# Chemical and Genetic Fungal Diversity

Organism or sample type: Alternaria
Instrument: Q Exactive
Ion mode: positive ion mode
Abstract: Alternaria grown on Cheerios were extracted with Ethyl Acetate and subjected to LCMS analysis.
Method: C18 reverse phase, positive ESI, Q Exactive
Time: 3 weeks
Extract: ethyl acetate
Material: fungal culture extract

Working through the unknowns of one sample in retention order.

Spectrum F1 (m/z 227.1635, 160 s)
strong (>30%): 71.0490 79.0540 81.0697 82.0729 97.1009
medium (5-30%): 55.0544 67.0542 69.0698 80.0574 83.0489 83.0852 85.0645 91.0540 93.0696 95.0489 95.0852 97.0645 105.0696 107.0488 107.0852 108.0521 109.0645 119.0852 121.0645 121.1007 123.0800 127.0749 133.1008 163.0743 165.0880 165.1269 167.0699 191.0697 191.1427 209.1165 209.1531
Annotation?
Assigned ions: 81.0697 C6H9+, 71.0490 C4H7O+. Likely formula C13H22O3 ([M+H]+, ion C13H23O3+). Confidence 0.89.

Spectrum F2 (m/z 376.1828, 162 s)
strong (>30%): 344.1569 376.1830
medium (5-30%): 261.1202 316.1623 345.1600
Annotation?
Fragments: 344.1569 C16H23N3NaO4+, 316.1623 C15H23N3NaO3+. Best ion formula, uncertain: C17H27N3NaO5+. Likely class: Carboxylic acids and derivatives. Confidence 0.66.

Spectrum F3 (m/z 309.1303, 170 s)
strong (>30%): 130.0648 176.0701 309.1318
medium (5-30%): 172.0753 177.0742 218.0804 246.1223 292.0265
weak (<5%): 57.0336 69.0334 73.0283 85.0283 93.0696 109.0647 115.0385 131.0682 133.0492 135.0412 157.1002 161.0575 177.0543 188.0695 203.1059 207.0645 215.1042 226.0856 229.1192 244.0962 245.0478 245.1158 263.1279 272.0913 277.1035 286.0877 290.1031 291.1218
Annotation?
Best ion formula, uncertain: C14H22NaO6+. This ion alone may not settle the call.

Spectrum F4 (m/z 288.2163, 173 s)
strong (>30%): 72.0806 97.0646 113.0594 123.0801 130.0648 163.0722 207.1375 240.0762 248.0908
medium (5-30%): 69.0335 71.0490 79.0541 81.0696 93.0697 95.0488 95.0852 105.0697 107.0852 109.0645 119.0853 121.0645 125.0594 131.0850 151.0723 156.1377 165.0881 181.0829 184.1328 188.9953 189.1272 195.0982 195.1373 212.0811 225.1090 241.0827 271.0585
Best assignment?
Main product ions: 207.1375 C13H19O2+, 123.0801 C8H11O+, 113.0594 C6H9O2+. Best ion formula, uncertain: C15H30NO4+. Confidence 0.77.

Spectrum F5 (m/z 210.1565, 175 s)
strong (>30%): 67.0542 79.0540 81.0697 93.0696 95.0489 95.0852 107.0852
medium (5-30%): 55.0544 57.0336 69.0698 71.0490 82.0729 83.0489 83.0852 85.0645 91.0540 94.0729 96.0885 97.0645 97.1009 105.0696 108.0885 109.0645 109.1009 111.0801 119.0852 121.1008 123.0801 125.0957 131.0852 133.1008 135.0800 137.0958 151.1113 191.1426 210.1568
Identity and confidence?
The ion is C13H21O2+. What was isolated is the M+1 isotope of that ion. Confidence 0.95.

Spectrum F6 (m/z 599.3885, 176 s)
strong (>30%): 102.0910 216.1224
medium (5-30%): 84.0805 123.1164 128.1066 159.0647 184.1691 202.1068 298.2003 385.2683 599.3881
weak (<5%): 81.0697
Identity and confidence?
Tentative formulas, best first: C31H55N2O9+ (score 0.55, explains 95%). Assuming C31H55N2O9+: peaks explained: 216.1224 C10H18NO4+, 123.1164 C9H15+, 102.0910 C5H12NO+.

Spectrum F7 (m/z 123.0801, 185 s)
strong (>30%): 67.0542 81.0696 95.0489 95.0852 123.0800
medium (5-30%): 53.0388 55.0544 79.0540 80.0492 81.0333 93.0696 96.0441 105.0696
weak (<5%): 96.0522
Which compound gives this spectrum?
Fragment formulas: 95.0852 C7H11+, 95.0489 C6H7O+, 67.0542 C5H7+. Likely formula C8H10O ([M+H]+, ion C8H11O+). Confidence 0.84.

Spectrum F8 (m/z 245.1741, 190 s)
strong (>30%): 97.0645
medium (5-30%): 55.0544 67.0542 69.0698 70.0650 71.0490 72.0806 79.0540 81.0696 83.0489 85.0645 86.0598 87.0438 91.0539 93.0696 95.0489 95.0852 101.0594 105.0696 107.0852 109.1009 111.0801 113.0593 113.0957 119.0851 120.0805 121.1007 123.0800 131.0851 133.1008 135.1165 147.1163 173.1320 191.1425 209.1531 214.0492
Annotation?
Neutral losses: 2 H2O to 209.1531. Low-mass fragments fit 97.0645 C6H9O+, 95.0852 C7H11+, 71.0490 C4H7O+.

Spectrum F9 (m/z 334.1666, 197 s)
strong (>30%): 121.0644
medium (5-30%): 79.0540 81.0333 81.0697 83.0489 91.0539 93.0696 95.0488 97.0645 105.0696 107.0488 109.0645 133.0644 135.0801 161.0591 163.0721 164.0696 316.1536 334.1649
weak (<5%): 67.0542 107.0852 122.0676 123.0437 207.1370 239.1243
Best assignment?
Best ion formula, uncertain: C15H28NO5S+. The call may need more than this one scan. Confidence 0.72.

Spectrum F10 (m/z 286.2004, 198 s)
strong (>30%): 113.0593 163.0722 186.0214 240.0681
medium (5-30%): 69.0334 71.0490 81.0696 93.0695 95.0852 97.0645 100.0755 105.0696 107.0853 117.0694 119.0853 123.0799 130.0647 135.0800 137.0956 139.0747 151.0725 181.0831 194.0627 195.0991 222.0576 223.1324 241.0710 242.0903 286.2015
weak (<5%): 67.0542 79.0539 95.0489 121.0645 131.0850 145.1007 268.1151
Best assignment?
Peaks explained: 223.1324 C13H19O3+, 113.0593 C6H9O2+. Likely formula C15H24O4 ([M+NH4]+, ion C15H28NO4+).

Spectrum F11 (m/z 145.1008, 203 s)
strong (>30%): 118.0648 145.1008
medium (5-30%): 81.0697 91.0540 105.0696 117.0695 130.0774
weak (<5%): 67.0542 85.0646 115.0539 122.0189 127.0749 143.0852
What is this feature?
Main product ions: 117.0695 C9H9+, 105.0696 C8H9+, 91.0540 C7H7+. The ion is C11H13+. Confidence 1.00.

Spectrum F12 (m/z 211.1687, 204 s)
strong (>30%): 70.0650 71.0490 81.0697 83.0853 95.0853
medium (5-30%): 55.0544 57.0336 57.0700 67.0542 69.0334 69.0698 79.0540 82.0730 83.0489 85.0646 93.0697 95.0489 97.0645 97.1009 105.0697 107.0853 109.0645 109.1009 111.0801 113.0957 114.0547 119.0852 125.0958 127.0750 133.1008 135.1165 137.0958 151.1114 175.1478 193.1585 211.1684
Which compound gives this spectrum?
Neutral losses: H2O to 193.1585. Low-mass fragments fit 95.0853 C7H11+, 83.0853 C6H11+, 71.0490 C4H7O+.

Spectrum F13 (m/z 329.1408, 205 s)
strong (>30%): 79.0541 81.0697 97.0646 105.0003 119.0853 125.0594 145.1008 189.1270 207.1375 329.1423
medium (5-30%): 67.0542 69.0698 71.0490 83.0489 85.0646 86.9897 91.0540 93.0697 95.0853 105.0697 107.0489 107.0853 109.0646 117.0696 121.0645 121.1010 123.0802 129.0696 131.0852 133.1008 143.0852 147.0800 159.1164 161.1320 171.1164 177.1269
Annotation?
Fragments: 207.1375 C13H19O2+, 189.1270 C13H17O+, 105.0003 C3H5O2S+. Likely formula C16H24O5S ([M+H]+, ion C16H25O5S+). Confidence 0.79.

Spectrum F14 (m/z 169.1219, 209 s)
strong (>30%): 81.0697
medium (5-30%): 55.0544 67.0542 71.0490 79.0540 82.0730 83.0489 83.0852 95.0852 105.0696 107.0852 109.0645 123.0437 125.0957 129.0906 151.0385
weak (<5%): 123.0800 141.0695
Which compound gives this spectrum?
Main product ions: 81.0697 C6H9+, 71.0490 C4H7O+. Likely formula C10H16O2 ([M+H]+, ion C10H17O2+). Confidence 0.76.

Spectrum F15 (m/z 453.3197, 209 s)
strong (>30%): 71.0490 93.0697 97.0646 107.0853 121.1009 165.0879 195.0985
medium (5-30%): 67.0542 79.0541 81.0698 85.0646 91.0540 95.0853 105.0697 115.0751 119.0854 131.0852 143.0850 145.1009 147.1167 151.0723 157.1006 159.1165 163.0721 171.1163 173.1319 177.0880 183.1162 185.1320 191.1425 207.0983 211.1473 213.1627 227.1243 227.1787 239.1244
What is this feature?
Fragment formulas: 107.0853 C8H11+, 97.0646 C6H9O+, 93.0697 C7H9+, 71.0490 C4H7O+. Best ion formula, uncertain: C26H45O6+. Confidence 0.79.

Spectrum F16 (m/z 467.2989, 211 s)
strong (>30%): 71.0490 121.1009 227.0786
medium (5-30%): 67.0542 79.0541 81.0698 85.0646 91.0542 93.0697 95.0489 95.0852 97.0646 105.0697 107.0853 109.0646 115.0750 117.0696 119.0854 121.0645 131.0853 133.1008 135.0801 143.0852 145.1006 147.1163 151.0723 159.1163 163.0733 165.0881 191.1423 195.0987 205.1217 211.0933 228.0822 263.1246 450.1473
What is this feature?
Peaks explained: 93.0697 C7H9+, 71.0490 C4H7O+. Best ion formula, uncertain: C26H43O7+. Confidence 0.77.
